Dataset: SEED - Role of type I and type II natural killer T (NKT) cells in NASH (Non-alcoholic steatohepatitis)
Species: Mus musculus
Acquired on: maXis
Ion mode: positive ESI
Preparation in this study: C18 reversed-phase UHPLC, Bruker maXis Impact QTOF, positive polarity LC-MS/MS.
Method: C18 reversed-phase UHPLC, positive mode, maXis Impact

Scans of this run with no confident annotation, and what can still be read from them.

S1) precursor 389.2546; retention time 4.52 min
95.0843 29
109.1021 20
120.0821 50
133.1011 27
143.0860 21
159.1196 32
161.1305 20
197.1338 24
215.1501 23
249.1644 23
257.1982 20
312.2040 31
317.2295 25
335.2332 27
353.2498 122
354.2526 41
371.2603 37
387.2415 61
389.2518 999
Low-mass fragments fit 143.0860 C11H11+, 133.1011 C10H13+, 120.0821 C8H10N+, 109.1021 C8H13+. Often a marker: 120.0821 (phenylalanine immonium); isomers are possible.

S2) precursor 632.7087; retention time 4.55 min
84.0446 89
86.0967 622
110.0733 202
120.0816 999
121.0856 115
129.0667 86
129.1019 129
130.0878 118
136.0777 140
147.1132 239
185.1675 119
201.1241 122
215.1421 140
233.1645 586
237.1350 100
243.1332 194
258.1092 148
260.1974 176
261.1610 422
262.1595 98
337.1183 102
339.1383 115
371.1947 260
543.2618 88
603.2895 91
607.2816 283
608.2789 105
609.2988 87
Low-mass fragments fit 147.1132 C6H15N2O2+, 130.0878 C6H12NO2+, 120.0816 C8H10N+, 86.0967 C5H12N+, 84.0446 C4H6NO+. Often a marker: 120.0816 (phenylalanine immonium), 86.0967 (leucine or isoleucine immonium); isomers are possible.

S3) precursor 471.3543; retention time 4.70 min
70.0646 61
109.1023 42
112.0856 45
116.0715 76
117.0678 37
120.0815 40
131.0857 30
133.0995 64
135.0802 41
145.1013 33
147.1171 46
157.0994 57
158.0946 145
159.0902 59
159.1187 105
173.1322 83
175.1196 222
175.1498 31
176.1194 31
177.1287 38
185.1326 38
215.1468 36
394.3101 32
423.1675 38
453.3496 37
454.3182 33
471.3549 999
Best ion formula, uncertain: C24H47N4O5+. Estimated probability 0.77.
Peak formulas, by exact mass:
- 70.0646 C4H8N+
- 109.1023 C8H13+
- 116.0715 C5H10NO2+
- 120.0815 C8H10N+
- 131.0857 C10H11+
- 135.0802 C9H11O+
- 145.1013 C11H13+
- 147.1171 C11H15+
- 173.1322 C13H17+
- 175.1196 C6H15N4O2+
- 175.1498 C13H19+
- 176.1194 C10H14N3+
- 177.1287 C12H17O+
- 185.1326 C14H17+
- 394.3101 C22H40N3O3+ loss of C2H7NO2
- 471.3549 C24H47N4O5+ precursor

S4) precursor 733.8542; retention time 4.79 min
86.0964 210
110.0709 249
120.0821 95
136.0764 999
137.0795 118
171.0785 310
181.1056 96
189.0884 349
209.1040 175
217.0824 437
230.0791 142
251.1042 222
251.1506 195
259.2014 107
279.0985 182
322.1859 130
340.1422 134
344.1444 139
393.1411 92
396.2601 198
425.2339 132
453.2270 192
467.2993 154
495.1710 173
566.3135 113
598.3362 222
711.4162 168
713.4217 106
Low-mass fragments fit 120.0821 C8H10N+, 86.0964 C5H12N+. Often a marker: 86.0964 (leucine or isoleucine immonium); isomers are possible.

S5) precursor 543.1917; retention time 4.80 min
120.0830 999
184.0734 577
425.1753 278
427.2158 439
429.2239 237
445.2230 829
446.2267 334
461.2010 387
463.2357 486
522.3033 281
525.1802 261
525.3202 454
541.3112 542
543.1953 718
Mass differences fit H2O to 525.1802, SO3 to 463.2357.

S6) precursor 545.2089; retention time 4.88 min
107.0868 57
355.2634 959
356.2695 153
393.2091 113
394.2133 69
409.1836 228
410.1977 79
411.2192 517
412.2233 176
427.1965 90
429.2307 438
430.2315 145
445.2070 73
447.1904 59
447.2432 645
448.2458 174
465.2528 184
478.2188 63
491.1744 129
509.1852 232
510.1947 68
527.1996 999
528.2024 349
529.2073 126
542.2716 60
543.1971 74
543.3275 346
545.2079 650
Mass differences fit H2O to 527.1996, SO3 to 465.2528. Low-mass fragments fit 107.0868 C8H11+.

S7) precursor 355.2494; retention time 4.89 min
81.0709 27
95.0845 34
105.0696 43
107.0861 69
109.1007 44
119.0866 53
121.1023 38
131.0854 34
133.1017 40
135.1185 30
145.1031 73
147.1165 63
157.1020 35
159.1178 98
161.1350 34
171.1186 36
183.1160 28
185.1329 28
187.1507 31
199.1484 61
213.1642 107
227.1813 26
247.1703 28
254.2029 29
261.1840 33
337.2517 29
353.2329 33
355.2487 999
Best ion formula, uncertain: C20H35O5+. Estimated probability 0.81.
Peak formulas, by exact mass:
- 81.0709 C6H9+
- 105.0696 C8H9+
- 107.0861 C8H11+
- 109.1007 C8H13+
- 119.0866 C9H11+
- 121.1023 C9H13+
- 131.0854 C10H11+
- 133.1017 C10H13+
- 135.1185 C10H15+
- 147.1165 C11H15+
- 157.1020 C12H13+
- 159.1178 C12H15+
- 171.1186 C13H15+
- 185.1329 C14H17+
- 227.1813 C17H23+
- 254.2029 C19H26+•
- 355.2487 C20H35O5+ precursor

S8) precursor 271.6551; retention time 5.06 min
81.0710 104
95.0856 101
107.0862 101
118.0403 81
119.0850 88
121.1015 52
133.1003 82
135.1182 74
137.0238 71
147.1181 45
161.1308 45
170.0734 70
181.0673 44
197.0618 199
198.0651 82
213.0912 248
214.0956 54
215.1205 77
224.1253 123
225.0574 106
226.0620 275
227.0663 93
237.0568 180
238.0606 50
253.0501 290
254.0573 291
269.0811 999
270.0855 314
No annotation.

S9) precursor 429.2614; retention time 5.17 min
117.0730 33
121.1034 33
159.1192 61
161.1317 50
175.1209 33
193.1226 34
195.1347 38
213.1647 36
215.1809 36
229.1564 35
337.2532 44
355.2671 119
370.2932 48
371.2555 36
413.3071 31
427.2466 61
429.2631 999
Best ion formula, uncertain: C24H38NaO5+. Estimated probability 0.81.
Peak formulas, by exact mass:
- 193.1226 C12H17O2+
- 213.1647 C16H21+
- 215.1809 C16H23+
- 229.1564 C14H22NaO+
- 355.2671 C24H35O2+ loss of H3NaO3
- 371.2555 C22H36NaO3+ loss of C2H2O2
- 429.2631 C24H38NaO5+ precursor

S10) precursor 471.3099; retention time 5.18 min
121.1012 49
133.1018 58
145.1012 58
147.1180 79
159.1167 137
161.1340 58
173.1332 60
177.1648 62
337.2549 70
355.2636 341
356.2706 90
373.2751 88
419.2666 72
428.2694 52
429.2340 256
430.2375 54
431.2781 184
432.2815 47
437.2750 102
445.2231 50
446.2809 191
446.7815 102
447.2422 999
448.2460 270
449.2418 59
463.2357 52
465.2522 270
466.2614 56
Low-mass fragments fit 173.1332 C13H17+, 161.1340 C12H17+, 147.1180 C11H15+, 145.1012 C11H13+, 133.1018 C10H13+.

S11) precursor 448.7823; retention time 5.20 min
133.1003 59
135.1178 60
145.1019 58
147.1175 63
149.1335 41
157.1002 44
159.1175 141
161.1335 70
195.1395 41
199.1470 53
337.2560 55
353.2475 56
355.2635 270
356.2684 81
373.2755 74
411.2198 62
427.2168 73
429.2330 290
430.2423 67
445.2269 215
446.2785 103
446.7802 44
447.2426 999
Low-mass fragments fit 161.1335 C12H17+, 159.1175 C12H15+, 147.1175 C11H15+, 145.1019 C11H13+, 135.1178 C10H15+.

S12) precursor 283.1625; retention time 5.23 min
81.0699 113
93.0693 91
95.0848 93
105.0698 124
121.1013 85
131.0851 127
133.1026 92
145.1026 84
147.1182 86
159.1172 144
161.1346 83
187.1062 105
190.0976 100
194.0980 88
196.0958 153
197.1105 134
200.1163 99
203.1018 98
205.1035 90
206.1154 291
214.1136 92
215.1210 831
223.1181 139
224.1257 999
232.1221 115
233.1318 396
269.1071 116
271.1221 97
Low-mass fragments fit 81.0699 C6H9+.

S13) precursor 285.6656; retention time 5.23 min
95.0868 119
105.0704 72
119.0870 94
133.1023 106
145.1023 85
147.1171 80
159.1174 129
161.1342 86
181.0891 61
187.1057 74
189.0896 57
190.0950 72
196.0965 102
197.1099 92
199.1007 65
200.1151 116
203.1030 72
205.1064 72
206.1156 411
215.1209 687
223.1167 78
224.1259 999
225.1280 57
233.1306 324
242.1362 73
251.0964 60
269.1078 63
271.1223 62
Unassigned.

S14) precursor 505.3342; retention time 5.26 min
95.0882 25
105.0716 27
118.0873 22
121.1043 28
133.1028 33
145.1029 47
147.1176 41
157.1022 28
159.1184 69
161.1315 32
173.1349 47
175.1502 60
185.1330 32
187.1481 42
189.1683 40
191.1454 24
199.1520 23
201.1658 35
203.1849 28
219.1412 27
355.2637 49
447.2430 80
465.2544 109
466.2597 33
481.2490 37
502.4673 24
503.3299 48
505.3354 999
Low-mass fragments fit 159.1184 C12H15+, 157.1022 C12H13+, 147.1176 C11H15+, 145.1029 C11H13+, 133.1028 C10H13+, 118.0873 C5H12NO2+.

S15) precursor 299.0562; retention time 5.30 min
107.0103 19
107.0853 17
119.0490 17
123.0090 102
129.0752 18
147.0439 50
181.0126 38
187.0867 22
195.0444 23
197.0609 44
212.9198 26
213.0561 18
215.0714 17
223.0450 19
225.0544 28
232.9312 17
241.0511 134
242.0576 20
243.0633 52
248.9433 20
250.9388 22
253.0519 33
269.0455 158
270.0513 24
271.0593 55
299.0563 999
Tentatively Irilone, O=c1c(-c2ccc(O)cc2)coc2cc3c(c(O)c12)OCO3 (C16H10O6, [M+H]+). Class: Isoflavonoids. Estimated probability 0.64.
Candidates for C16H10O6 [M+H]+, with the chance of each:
- Irilone, O=c1c(-c2ccc(O)cc2)coc2cc3c(c(O)c12)OCO3: 64%
- 8,9-dihydroxy-7-phenyl-[1,3]dioxolo[4,5-g]chromen-6-one, O=c1oc2cc3c(c(O)c2c(O)c1-c1ccccc1)OCO3: 3%
- something else: 33%
Peak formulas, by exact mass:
- 119.0490 C8H7O+
- 147.0439 C9H7O2+
- 195.0444 C13H7O2+
- 197.0609 C13H9O2+
- 213.0561 C13H9O3+ loss of C3H2O3
- 215.0714 C13H11O3+ loss of C3O3
- 225.0544 C14H9O3+ loss of C2H2O3
- 241.0511 C14H9O4+ loss of C2H2O2
- 242.0576 C14H10O4+•
- 253.0519 C15H9O4+ loss of CH2O2
- 269.0455 C15H9O5+ loss of CH2O
- 299.0563 C16H11O6+ precursor

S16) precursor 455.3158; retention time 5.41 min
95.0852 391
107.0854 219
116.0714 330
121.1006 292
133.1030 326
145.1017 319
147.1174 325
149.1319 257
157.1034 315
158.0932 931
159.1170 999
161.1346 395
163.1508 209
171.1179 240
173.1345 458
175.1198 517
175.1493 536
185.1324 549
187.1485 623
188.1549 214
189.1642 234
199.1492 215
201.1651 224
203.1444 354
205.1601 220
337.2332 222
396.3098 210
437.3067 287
Ion formula C29H43O4+; adduct and structure open. This scan alone may not settle the call. Estimated probability 0.93.
Peak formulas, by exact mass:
- 95.0852 C7H11+
- 107.0854 C8H11+
- 145.1017 C11H13+
- 147.1174 C11H15+
- 159.1170 C12H15+
- 171.1179 C13H15+
- 175.1493 C13H19+
- 185.1324 C14H17+
- 187.1485 C14H19+
- 189.1642 C14H21+
- 199.1492 C15H19+
- 201.1651 C15H21+
- 203.1444 C14H19O+
- 205.1601 C14H21O+
- 437.3067 C29H41O3+ loss of H2O

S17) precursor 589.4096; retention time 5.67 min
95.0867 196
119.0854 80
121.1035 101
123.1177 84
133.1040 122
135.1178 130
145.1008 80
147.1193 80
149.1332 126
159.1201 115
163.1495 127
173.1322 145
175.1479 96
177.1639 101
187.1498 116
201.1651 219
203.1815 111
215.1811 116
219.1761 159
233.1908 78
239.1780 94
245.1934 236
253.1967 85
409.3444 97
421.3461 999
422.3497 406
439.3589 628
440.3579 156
Ion C35H57O7+, likely [M+H]+ of C35H56O7; structure open. Estimated probability 0.76.
Peak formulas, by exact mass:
- 95.0867 C7H11+
- 119.0854 C9H11+
- 123.1177 C9H15+
- 135.1178 C10H15+
- 145.1008 C11H13+
- 149.1332 C11H17+
- 163.1495 C12H19+
- 173.1322 C13H17+
- 175.1479 C13H19+
- 177.1639 C13H21+
- 187.1498 C14H19+
- 201.1651 C15H21+
- 203.1815 C15H23+
- 215.1811 C16H23+
- 219.1761 C15H23O+
- 233.1908 C16H25O+
- 253.1967 C19H25+
- 421.3461 C30H45O+
- 439.3589 C30H47O2+

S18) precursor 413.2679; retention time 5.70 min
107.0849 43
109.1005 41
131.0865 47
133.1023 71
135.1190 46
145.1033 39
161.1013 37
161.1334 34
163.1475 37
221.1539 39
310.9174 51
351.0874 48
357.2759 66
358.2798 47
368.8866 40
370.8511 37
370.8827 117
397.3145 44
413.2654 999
Best ion formula, uncertain: C24H38NaO4+. This scan alone may not settle the call.

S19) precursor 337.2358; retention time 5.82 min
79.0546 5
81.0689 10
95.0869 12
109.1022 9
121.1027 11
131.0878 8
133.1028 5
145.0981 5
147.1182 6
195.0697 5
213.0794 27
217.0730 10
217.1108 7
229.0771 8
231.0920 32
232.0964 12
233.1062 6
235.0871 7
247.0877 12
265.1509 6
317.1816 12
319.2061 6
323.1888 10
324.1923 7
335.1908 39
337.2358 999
Best ion formula, uncertain: C18H34NaO4+.
